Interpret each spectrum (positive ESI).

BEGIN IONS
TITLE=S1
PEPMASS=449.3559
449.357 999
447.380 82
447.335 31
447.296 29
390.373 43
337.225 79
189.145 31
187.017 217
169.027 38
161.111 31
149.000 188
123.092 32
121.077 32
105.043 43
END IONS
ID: Small ions: 123.092 C7H11N2+, 121.077 C7H9N2+. Retention 414 s.

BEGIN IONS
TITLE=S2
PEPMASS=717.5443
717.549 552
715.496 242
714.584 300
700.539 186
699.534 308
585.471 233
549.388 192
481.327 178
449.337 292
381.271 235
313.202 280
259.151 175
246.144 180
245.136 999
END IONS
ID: Precursor loses H2O to 699.534. Retention 396 s.

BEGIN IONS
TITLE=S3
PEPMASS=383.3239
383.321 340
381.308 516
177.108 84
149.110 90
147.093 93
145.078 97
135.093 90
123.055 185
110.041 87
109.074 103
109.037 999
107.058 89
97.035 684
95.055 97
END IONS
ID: Small ions: 123.055 C6H7N2O+. Retention 392 s.

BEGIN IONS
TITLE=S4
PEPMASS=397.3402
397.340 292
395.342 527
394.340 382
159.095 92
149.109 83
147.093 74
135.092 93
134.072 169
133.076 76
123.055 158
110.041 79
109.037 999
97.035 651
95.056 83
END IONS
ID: Small ions: 135.092 C8H11N2+, 133.076 C8H9N2+. Retention 409 s.

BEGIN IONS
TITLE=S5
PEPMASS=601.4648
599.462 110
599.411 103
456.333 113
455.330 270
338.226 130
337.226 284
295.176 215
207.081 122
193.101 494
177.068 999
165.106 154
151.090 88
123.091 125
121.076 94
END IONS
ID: Small ions: 121.076 C7H9N2+. Retention 408 s.

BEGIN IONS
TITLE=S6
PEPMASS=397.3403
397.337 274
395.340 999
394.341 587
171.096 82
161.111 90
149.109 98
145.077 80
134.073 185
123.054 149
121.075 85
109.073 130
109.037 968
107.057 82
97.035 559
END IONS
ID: Small ions: 121.075 C7H9N2+. Retention 411 s.

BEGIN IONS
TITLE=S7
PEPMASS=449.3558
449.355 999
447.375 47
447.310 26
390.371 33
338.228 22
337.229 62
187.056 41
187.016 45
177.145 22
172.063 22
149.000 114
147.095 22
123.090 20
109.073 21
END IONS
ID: Unassigned. Retention 413 s.

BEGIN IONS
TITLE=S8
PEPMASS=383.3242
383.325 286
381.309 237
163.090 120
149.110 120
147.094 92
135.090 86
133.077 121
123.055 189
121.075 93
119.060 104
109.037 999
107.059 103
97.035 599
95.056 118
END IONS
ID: Small ions: 123.055 C6H7N2O+, 119.060 C7H7N2+. Retention 390 s.

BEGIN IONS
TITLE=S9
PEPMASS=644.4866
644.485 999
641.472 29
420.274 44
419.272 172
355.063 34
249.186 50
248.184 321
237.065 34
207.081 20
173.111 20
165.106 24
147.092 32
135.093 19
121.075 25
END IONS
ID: Small ions: 147.092 C9H11N2+, 121.075 C7H9N2+. Retention 388 s.

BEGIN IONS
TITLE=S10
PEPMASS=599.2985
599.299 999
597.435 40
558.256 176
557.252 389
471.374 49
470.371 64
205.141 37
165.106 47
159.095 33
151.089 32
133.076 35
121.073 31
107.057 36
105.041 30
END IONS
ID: Precursor loses C3H6 to 557.252. Small ions: 133.076 C8H9N2+. Retention 386 s.

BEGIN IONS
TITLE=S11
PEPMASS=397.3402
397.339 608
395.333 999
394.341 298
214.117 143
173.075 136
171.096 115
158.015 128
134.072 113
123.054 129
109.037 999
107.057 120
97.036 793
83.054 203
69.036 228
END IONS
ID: Not annotated. Retention 416 s.

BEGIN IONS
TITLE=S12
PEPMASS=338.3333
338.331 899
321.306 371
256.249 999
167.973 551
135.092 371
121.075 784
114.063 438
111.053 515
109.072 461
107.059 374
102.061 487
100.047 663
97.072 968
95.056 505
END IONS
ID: Precursor loses NH3 to 321.306. Small ions: 135.092 C8H11N2+. Retention 391 s.

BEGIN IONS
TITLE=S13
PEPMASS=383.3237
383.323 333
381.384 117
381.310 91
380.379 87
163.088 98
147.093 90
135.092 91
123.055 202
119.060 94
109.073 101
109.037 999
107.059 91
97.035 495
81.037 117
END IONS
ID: Small ions: 135.092 C8H11N2+. Retention 389 s.

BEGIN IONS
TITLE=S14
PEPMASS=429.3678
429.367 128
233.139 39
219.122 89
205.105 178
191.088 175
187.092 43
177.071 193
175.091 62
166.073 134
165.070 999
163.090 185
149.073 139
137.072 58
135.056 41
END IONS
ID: Candidate ion formulas, none certain: C24H49N2O4+ (score 0.28, explains 29%). Retention 404 s.

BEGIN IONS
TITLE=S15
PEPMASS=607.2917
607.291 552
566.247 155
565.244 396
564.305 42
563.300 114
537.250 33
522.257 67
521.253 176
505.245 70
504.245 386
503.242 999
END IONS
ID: Precursor loses C3H6 to 565.244, CO2 to 563.300. Retention 384 s.

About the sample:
Sample origin: Moorena bouillonii
Acquired on: impact HD
Sample: latitude and longitude as deposited: 15.16 N, 145.70 E; shrimp association: shrimp; material: cyanobacterial biomass; extract: dichloromethane-methanol (2:1); setting: Saipan
Data set: Moorena bouillonii extracts
Tags: Cyanobacterium, Moorena bouillonii
